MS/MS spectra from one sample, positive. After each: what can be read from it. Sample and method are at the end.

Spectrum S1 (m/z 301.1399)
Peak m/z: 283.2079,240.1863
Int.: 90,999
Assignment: Ion formula C16H22NaO4+; adduct and structure open. Another ion of the same compound would help confirm this. Elutes at 6.3 min.

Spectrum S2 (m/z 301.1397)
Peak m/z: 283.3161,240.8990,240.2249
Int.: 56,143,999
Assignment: Ion formula C16H22NaO4+; adduct and structure open. Another ion of the same compound would help confirm this. Elutes at 6.1 min.

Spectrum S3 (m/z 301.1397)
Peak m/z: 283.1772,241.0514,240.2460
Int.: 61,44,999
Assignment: Ion formula C16H22NaO4+; adduct and structure open. Another ion of the same compound would help confirm this. Elutes at 6.9 min.

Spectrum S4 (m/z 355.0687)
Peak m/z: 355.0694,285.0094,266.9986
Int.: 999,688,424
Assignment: Reads as siloxane background ion. Estimated probability 0.95. Elutes at 7.4 min.

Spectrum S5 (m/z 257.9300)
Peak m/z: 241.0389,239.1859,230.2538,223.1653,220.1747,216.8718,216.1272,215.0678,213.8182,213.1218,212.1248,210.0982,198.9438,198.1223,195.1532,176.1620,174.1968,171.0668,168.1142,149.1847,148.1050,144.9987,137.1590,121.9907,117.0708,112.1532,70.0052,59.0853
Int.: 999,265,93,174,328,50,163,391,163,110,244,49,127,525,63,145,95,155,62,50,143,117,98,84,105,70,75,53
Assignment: No confident match or formula. Elutes at 5.7 min.

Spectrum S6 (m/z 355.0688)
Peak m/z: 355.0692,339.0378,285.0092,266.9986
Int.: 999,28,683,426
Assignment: Reads as siloxane background ion. Estimated probability 0.95. Elutes at 6.4 min.

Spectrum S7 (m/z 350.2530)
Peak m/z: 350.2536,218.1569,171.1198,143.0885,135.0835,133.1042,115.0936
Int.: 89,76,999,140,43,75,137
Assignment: Ranked ion formulas (unconfirmed): C21H36NOS+ (82% of fragment height). Top candidate: [M+H]+ of C21H35NOS. Under C21H36NOS+: main product ions: 218.1569 C11H24NOS+, 171.1198 C10H19S+, 143.0885 C8H15S+, 135.0835 C6H15OS+, 133.1042 C7H17S+. Elutes at 7.1 min.

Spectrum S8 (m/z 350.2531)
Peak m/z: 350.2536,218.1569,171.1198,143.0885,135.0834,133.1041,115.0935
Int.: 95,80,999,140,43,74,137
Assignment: Ranked ion formulas (unconfirmed): C21H36NOS+ (82% of fragment height). Top candidate: [M+H]+ of C21H35NOS. Under C21H36NOS+: fragment formulas: 218.1569 C11H24NOS+, 171.1198 C10H19S+, 143.0885 C8H15S+, 135.0834 C6H15OS+, 133.1041 C7H17S+. Elutes at 6.7 min.

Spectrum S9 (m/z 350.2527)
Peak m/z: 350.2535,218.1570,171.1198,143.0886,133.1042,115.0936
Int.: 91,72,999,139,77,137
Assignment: Ranked ion formulas (unconfirmed): C21H36NOS+ (82% of fragment height). Top candidate: [M+H]+ of C21H35NOS. Under C21H36NOS+: assigned ions: 218.1570 C11H24NOS+, 171.1198 C10H19S+, 143.0886 C8H15S+, 133.1042 C7H17S+. Elutes at 7.0 min.

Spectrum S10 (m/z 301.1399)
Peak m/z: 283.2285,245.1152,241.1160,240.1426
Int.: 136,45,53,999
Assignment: Ion formula C16H22NaO4+; adduct and structure open. Another ion of the same compound would help confirm this. Elutes at 6.8 min.

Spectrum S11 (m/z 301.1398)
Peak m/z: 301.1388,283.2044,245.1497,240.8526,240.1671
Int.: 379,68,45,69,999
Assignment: Ion formula C16H22NaO4+; adduct and structure open. Another ion of the same compound would help confirm this. Elutes at 5.8 min.

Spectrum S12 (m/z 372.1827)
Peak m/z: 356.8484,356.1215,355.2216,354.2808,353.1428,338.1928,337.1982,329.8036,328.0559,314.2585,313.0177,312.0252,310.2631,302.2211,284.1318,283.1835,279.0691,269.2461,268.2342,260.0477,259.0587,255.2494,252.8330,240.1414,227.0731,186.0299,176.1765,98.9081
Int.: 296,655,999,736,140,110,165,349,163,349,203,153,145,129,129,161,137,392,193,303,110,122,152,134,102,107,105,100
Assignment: Neutral losses: H2S to 338.1928, C5H8O4 to 240.1414. Elutes at 6.9 min.

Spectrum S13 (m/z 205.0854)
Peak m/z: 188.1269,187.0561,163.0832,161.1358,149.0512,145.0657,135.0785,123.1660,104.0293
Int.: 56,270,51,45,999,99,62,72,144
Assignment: Best ion formula, uncertain: C12H13O3+. This scan alone may not settle the call. Much of the strong signal is not assigned to this ion. Elutes at 6.1 min.

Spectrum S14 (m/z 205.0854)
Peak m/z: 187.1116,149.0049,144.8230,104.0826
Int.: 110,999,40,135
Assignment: Best ion formula, uncertain: C12H13O3+. This scan alone may not settle the call. Much of the strong signal is not assigned to this ion. Elutes at 7.1 min.

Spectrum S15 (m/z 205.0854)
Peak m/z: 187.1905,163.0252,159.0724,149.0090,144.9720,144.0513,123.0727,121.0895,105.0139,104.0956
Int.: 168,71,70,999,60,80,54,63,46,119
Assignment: Best ion formula, uncertain: C12H13O3+. This scan alone may not settle the call. Much of the strong signal is not assigned to this ion. Elutes at 5.8 min.

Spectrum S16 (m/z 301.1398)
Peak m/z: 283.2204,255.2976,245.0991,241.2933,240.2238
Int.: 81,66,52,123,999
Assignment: Best ion formula, uncertain: C16H22NaO4+. Another ion of the same compound would help confirm this. Elutes at 7.4 min.

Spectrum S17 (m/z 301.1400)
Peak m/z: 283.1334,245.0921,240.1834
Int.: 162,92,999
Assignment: Best ion formula, uncertain: C16H22NaO4+. Another ion of the same compound would help confirm this. Elutes at 7.2 min.

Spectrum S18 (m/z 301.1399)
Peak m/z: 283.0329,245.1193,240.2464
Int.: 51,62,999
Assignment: Best ion formula, uncertain: C16H22NaO4+. Another ion of the same compound would help confirm this. Elutes at 6.6 min.

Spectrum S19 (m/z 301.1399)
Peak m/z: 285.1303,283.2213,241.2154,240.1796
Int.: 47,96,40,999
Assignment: Ion formula C16H22NaO4+; adduct and structure open. Another ion of the same compound would help confirm this. Elutes at 6.4 min.

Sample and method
Mass spectrometer: LTQ Velos ETD
Method: lipidomics LC-MS/MS positive mode
Run type: blank
Study: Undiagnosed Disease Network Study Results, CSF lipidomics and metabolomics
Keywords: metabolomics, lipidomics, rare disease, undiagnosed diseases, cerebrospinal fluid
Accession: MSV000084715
